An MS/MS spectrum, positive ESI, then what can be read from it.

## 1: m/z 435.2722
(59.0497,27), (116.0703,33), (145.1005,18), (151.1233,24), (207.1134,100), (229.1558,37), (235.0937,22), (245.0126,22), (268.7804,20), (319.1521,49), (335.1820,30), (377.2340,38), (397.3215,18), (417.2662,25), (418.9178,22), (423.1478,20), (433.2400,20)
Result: Tentative composition C23H40NaO6+. This ion alone may not settle the call. RT = 3.7 min

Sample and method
Species: Homo sapiens
Acquired on: Q Exactive
Method: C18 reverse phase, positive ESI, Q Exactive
Material: feces swab
Clinical group: Staphylococcus aureus device infection
Treatment: bacteriophage therapy with antibiotics
Time: day 17
Extract: ethanol-water (9:1)
Study: Bacteriophage
MassIVE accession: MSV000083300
